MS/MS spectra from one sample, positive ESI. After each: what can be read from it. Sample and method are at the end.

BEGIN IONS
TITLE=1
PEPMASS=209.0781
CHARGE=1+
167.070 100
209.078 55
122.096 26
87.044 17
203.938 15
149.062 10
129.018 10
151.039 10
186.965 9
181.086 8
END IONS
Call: Best ion formula, uncertain: C9H14NaO4+. Another ion of the same compound would help confirm this. Eluted at 0.7 min.
Assigned peaks: 87.044 C4H7O2+ | 129.018 C5H5O4+ loss of C4H9Na | 167.070 C9H11O3+ loss of H3NaO | 209.078 precursor

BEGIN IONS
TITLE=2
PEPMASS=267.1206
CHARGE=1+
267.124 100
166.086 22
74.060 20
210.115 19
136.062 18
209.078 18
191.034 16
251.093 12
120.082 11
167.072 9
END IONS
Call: By mass alone: 74.060 C3H8NO+. Eluted at 0.7 min.

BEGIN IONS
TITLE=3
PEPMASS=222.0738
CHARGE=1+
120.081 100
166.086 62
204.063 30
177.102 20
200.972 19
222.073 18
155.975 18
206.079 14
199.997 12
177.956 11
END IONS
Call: Best ion formula, uncertain: C9H13NNaO4+. Eluted at 0.7 min.
Assigned peaks: 120.081 C8H10N+ | 204.063 C9H11NNaO3+ loss of H2O | 222.073 precursor

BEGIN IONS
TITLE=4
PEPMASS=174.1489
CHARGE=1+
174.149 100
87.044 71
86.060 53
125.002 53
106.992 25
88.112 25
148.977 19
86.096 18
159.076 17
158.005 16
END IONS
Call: C9H20NO2+; most likely C9H19NO2 as [M+H]+. No structure assigned. Eluted at 0.7 min.

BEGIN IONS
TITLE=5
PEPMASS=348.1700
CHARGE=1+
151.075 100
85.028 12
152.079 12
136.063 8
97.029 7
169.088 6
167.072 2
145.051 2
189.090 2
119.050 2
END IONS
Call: By mass alone: 97.029 C5H5O2+, 85.028 C4H5O2+. Eluted at 0.7 min.

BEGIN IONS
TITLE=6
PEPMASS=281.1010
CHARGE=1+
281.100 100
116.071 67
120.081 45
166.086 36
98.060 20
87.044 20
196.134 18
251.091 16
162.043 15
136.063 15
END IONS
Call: Losses from the precursor: CH2O to 251.091. By mass alone: 120.081 C8H10N+, 116.071 C5H10NO2+, 87.044 C4H7O2+. Eluted at 0.7 min.

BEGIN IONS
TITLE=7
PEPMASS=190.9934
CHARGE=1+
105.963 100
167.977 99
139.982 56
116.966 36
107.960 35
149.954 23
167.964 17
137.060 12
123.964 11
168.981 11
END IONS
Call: Reads as inorganic or metal-containing ion. Eluted at 0.7 min.

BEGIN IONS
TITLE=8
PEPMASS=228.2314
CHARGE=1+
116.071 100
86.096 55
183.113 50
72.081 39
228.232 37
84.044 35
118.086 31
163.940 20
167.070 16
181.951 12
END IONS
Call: Best ion formula, uncertain: C14H30NO+. A better scan would help confirm this. Much of the strong signal is not assigned to this ion. Eluted at 0.8 min.

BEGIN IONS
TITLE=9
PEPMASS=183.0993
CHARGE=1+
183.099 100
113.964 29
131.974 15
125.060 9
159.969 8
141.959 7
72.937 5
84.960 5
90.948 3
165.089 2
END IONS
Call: Best ion formula, uncertain: C6H11N6O+. A better scan would help confirm this. Eluted at 0.8 min.

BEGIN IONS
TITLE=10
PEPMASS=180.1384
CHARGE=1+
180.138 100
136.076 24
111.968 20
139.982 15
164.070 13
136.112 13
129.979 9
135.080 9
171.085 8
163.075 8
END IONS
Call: Best ion formula, uncertain: C11H18NO+. Eluted at 0.8 min.

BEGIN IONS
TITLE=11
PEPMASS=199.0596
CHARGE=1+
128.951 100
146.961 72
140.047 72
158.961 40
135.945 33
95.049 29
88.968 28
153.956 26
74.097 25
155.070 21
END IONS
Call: C9H11O5+; most likely C9H10O5 as [M+H]+. No structure assigned. Much of the strong signal is not assigned to this ion. Eluted at 0.8 min.

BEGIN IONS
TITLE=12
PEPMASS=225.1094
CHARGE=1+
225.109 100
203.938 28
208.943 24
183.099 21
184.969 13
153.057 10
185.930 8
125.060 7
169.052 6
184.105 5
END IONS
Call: Best ion formula, uncertain: C10H18NaO4+. A better scan would help confirm this. Eluted at 0.8 min.

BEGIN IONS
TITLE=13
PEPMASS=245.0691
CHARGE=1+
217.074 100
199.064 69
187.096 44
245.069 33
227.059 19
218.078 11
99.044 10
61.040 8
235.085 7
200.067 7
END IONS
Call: Losses from the precursor: H2O to 227.059, CO to 217.074, CH2O2 to 199.064. Eluted at 0.8 min.

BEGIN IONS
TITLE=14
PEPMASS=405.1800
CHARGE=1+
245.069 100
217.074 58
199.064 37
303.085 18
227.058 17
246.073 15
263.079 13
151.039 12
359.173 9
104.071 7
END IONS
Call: By mass alone: 104.071 C4H10NO2+. Tentative formulas, best first: C16H29N4O6S+ 0.12. Eluted at 0.8 min.

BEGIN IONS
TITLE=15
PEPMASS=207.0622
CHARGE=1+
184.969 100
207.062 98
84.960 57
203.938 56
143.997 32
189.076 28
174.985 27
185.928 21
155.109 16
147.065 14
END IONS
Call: No confident match or formula. Eluted at 0.8 min.

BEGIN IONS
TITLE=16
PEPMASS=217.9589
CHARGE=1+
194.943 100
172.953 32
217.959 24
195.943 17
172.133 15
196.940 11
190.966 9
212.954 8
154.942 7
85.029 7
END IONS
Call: Probably not a sample metabolite as such: iron adduct ion, FeC8H6N2S+. Eluted at 0.8 min.

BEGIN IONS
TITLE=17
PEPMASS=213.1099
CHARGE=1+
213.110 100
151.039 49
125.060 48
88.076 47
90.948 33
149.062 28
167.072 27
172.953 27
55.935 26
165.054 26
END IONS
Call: Best ion formula, uncertain: C9H18NaO4+. This spectrum alone may not be enough to confirm it. Much of the strong signal is not assigned to this ion. Eluted at 0.9 min.

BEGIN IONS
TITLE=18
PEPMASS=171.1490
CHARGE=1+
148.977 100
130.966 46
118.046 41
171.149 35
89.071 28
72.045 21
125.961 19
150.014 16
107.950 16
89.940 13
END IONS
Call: Best ion formula, uncertain: C9H19N2O+. A better scan would help confirm this. Much of the strong signal is not assigned to this ion. Eluted at 0.9 min.

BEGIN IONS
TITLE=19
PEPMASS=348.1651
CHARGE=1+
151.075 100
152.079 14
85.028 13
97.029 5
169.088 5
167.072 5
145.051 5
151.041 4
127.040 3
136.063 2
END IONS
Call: [M+NH4]+ of C15H22O8; probably COc1cc(CCO)ccc1OC1OC(CO)C(O)C(O)C1O or a near isomer. Likely class: Organooxygen compounds. Eluted at 0.9 min.
Assigned peaks: 85.028 C4H5O2+ | 97.029 C5H5O2+ | 151.075 C9H11O2+
Candidates for C15H22O8 [M+NH4]+, with the chance of each: COc1cc(CCO)ccc1OC1OC(CO)C(O)C(O)C1O 12% | COc1cc(CCOC2OC(CO)C(O)C(O)C2O)ccc1O 8% | COc1ccc(CCO)cc1OC1OC(CO)C(O)C(O)C1O (in silico) 3% | other 77%

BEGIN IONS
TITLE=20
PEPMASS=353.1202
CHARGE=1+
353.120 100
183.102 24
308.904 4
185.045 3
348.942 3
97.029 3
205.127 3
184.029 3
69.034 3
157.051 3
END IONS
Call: [M+Na]+ of C15H22O8; probably COc1cc(CCO)ccc1OC1OC(CO)C(O)C(O)C1O or a near isomer. Likely class: Organooxygen compounds. Another ion of the same compound would help confirm this. Eluted at 0.9 min.
Assigned peaks: 69.034 C4H5O+ | 97.029 C5H5O2+ | 183.102 C10H15O3+ | 185.045 C8H9O5+ | 353.120 precursor

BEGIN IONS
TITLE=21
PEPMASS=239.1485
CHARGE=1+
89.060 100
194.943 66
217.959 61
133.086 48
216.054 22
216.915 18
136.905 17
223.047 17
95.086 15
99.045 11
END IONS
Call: Tentatively pentaethylene glycol, OCCOCCOCCOCCOCCO (C10H22O6, [M+H]+). Much of the strong signal is not assigned to this ion. Eluted at 0.9 min.

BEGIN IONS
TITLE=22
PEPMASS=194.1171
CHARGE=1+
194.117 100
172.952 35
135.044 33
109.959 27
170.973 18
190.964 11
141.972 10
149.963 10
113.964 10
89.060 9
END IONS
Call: C11H16NO2+; most likely C11H15NO2 as [M+H]+. No structure assigned. Eluted at 0.9 min.

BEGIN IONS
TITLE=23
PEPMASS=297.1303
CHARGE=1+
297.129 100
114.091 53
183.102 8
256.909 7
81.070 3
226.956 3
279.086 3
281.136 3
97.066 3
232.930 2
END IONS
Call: C11H17N6O4+; most likely C11H16N6O4 as [M+H]+. No structure assigned. A better scan would help confirm this. Eluted at 0.9 min.
Assigned peaks: 81.070 C6H9+ | 97.066 C6H9O+ | 114.091 C6H12NO+ | 297.129 precursor
Candidates, with the chance of each: CNOCC1OC(n2cnc3c(N)ncnc32)C(O)C1O as [M+H]+ 7% | decoyinine, C=C1OC(CO)(n2cnc3c(N)ncnc32)C(O)C1O as [M+NH4]+ 4% | other 89%

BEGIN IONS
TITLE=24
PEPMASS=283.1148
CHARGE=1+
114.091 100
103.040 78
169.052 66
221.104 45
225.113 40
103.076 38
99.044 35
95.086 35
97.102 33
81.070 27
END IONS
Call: By mass alone: 103.076 C5H11O2+, 97.102 C7H13+, 95.086 C7H11+, 81.070 C6H9+. Eluted at 0.9 min.

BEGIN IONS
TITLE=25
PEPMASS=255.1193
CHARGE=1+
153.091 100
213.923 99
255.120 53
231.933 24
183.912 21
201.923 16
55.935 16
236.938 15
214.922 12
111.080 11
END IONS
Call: No annotation. Eluted at 1.0 min.

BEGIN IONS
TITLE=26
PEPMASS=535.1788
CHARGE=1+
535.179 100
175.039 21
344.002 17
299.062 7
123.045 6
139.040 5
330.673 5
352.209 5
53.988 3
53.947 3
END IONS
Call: C24H32NaO12+; most likely C24H32O12 as [M+Na]+. No structure assigned. A better scan would help confirm this. Eluted at 1.0 min.
Assigned peaks: 175.039 C10H7O3+ | 299.062 C9H15O11+ | 344.002 C12H8O12+• | 535.179 precursor

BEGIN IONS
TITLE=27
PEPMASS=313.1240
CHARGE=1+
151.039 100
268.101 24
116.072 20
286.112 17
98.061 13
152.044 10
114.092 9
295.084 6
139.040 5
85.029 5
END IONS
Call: Losses from the precursor: HCN to 286.112. By mass alone: 114.092 C6H12NO+, 98.061 C5H8NO+. Eluted at 1.0 min.

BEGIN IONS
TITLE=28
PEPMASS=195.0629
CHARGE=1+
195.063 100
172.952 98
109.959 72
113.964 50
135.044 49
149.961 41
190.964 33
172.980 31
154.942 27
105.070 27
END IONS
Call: Composition C8H12NaO4+; not identified further. Another ion of the same compound would help confirm this. Eluted at 1.0 min.

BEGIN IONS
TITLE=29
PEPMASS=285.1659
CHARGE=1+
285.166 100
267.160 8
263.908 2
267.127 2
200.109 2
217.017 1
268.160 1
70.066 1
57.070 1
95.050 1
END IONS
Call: By mass alone: 95.050 C6H7O+, 70.066 C4H8N+, 57.070 C4H9+. Eluted at 1.0 min.

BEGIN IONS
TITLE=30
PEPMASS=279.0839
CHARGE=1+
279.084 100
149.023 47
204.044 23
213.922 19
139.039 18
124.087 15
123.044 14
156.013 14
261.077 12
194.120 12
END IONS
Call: Unassigned. Eluted at 1.0 min.

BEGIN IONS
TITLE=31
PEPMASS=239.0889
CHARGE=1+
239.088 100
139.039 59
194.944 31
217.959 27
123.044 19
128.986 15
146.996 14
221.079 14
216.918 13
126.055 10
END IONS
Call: Best ion formula, uncertain: C10H16NaO5+. Eluted at 1.1 min.

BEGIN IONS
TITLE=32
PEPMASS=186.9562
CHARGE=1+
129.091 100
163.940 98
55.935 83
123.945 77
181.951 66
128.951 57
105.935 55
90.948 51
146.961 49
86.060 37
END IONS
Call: Reads as inorganic or metal-containing ion. Eluted at 1.1 min.

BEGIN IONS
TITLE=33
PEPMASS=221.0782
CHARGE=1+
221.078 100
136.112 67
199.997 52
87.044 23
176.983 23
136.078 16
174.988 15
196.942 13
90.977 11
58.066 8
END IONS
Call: C10H14NaO4+; most likely C10H14O4 as [M+Na]+. No structure assigned. Much of the strong signal is not assigned to this ion. Eluted at 1.1 min.

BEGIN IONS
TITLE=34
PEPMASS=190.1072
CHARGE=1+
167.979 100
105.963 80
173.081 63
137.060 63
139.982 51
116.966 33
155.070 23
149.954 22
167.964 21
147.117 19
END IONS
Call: Composition C8H16NO4+; not identified further. A better scan would help confirm this. Much of the strong signal is not assigned to this ion. Eluted at 1.1 min.

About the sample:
Sample origin: Homo sapiens
Acquired on: Q Exactive
Preparation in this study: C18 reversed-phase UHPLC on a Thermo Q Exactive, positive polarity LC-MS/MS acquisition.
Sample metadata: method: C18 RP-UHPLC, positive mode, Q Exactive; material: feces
Project: ONR HumanStudy
MassIVE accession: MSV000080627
